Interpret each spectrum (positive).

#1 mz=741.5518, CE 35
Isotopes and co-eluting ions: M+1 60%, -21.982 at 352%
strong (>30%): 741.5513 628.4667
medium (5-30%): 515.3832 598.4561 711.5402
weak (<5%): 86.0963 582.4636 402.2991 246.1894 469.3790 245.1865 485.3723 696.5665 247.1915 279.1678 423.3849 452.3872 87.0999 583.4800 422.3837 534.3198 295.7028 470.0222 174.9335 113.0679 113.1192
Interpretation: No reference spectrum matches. No confident formula. Neutral losses: CH2O to 711.5402. Low-mass fragments fit 86.0963 C5H12N+. RT 4.3 min.

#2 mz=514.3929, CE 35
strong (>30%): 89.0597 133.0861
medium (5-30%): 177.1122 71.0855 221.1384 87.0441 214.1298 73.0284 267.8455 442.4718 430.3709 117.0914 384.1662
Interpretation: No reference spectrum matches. No confident formula. Low-mass fragments fit 117.0914 C6H13O2+, 89.0597 C4H9O2+, 87.0441 C4H7O2+, 73.0284 C3H5O2+, 71.0855 C5H11+. RT 4.6 min.

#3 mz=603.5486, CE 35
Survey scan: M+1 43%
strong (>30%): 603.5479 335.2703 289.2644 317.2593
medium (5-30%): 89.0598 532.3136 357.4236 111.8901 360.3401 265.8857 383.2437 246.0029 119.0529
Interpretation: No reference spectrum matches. Candidate ion formulas, none certain: C38H71N2O3+ (55% of fragment height). Low-mass fragments fit 89.0598 C4H9O2+. RT 4.4 min.

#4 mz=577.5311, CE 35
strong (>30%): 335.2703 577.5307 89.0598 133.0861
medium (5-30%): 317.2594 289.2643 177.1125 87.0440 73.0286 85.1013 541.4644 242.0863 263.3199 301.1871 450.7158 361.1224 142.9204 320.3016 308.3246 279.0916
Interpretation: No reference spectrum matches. No confident formula. Low-mass fragments fit 89.0598 C4H9O2+, 87.0440 C4H7O2+, 85.1013 C6H13+, 73.0286 C3H5O2+. The spectrum may be mixed. RT 4.4 min.

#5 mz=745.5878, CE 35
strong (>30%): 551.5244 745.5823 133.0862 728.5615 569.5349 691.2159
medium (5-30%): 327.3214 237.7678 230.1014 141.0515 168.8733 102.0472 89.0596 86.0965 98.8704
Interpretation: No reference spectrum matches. No confident formula. Neutral losses: NH3 to 728.5615. Low-mass fragments fit 89.0596 C4H9O2+, 86.0965 C5H12N+. RT 4.6 min.

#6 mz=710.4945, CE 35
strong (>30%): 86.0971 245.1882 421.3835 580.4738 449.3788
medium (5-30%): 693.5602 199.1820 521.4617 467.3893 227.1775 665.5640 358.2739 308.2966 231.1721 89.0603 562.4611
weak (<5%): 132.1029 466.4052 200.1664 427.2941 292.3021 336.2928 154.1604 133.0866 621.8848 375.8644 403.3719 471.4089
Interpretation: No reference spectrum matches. No confident formula. Low-mass fragments fit 89.0603 C4H9O2+, 86.0971 C5H12N+. RT 4.4 min.

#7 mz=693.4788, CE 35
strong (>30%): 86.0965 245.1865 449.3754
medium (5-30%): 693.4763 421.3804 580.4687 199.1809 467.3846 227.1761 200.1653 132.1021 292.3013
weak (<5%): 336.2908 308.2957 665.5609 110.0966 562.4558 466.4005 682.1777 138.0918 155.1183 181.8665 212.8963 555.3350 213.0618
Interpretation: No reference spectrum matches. No confident formula. Low-mass fragments fit 132.1021 C6H14NO2+, 86.0965 C5H12N+. RT 4.4 min.

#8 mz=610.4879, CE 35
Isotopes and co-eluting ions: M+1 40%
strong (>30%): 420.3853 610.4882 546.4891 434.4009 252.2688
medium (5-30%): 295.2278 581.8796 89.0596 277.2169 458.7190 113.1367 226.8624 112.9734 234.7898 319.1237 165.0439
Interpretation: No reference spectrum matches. Candidate ion formulas, none certain: C36H68NO4S+ (67% of fragment height). Under C36H68NO4S+: peaks explained: 546.4891 C35H64NO3+, 434.4009 C28H52NO2+, 420.3853 C27H50NO2+, 295.2278 C18H31O3+, 277.2169 C18H29O2+, 252.2688 C17H34N+. RT 4.5 min.

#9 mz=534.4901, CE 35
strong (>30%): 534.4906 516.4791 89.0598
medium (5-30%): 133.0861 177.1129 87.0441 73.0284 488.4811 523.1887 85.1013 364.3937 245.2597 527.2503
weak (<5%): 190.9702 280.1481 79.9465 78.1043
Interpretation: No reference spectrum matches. No confident formula. Neutral losses: H2O to 516.4791. Low-mass fragments fit 89.0598 C4H9O2+, 87.0441 C4H7O2+, 85.1013 C6H13+, 73.0284 C3H5O2+. The spectrum may be mixed. RT 4.4 min.

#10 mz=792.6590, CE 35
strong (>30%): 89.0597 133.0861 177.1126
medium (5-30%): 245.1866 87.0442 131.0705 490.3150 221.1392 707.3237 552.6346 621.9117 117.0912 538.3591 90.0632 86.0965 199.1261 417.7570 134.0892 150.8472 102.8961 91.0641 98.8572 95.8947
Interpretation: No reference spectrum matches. No confident formula. Low-mass fragments fit 131.0705 C6H11O3+, 117.0912 C6H13O2+, 89.0597 C4H9O2+, 87.0442 C4H7O2+, 86.0965 C5H12N+. The spectrum may be mixed. RT 4.4 min.

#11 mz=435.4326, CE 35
strong (>30%): 435.4322 [precursor]
medium (5-30%): 417.4217 [C28H53N2+ (loss of H2O)]
weak (<5%): 355.0530 301.3454 186.1394
Interpretation: Best ion formula, uncertain: C28H55N2O+. Estimated probability 0.68. RT 4.5 min.

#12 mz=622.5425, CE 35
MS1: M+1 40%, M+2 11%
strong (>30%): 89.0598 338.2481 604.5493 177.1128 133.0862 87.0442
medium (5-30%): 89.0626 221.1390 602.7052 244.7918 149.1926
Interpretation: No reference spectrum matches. No confident formula. Low-mass fragments fit 89.0598 C4H9O2+, 87.0442 C4H7O2+. RT 4.5 min.

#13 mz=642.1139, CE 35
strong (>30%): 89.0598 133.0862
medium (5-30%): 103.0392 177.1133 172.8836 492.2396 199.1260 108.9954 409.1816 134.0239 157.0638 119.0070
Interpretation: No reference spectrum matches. No confident formula. Low-mass fragments fit 103.0392 C4H7O3+, 89.0598 C4H9O2+. The spectrum may be mixed. RT 4.5 min.

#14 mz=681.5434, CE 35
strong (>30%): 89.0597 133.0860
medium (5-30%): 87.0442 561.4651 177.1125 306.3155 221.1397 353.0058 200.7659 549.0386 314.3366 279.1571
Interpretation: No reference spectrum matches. No confident formula. Low-mass fragments fit 89.0597 C4H9O2+, 87.0442 C4H7O2+. The spectrum may be mixed. RT 4.5 min.

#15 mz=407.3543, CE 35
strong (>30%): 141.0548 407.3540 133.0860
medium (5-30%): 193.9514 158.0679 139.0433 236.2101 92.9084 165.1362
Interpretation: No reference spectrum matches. No confident formula. Low-mass fragments fit 141.0548 C7H9O3+. The spectrum may be mixed. RT 4.5 min.

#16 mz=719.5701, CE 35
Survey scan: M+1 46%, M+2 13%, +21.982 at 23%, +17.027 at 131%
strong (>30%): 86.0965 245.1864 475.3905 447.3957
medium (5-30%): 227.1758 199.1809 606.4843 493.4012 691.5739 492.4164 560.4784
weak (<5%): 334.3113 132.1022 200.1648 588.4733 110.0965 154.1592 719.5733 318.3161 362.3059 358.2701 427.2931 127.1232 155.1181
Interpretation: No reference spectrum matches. Candidate ion formulas, none certain: C39H80N2O7P+ (98% of fragment height); C41H75N4O6+ (100% of fragment height). Low-mass fragments fit 86.0965 C5H12N+. RT 4.3 min.

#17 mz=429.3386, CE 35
strong (>30%): 167.0704 [C9H11O3+] 69.0699 [C5H9+] 165.0914 [C10H13O2+]
medium (5-30%): 207.1017 [C12H15O3+] 83.0857 [C6H11+] 132.9216 276.0087 97.1016 [C7H13+] 273.8463 376.2331
Interpretation: Best ion formula, uncertain: C28H45O3+. A better scan would help confirm this. Estimated probability 0.69. RT 4.6 min.

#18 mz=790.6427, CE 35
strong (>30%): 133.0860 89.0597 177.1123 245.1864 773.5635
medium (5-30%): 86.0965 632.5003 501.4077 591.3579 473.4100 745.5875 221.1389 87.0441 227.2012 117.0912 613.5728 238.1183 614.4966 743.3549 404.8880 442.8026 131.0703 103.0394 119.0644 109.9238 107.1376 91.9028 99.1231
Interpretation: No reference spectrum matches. No confident formula. Low-mass fragments fit 131.0703 C6H11O3+, 117.0912 C6H13O2+, 103.0394 C4H7O3+, 89.0597 C4H9O2+, 87.0441 C4H7O2+, 86.0965 C5H12N+. The spectrum may be mixed. RT 4.5 min.

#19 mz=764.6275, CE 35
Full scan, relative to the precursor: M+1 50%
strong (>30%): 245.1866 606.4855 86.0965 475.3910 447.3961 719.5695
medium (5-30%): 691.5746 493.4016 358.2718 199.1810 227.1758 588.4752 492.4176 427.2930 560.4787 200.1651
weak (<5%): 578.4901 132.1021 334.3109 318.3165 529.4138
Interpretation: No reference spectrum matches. No confident formula. Neutral losses: C2H7N to 719.5695. Low-mass fragments fit 86.0965 C5H12N+. RT 4.3 min.

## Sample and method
Source: Homo sapiens
Instrument: Obitrap ID-X Tribrid
Decomposition stage: Skeletonised
Material: tibial bone
Time: 219 days post-mortem
Clinical group: deceased body donor
Method: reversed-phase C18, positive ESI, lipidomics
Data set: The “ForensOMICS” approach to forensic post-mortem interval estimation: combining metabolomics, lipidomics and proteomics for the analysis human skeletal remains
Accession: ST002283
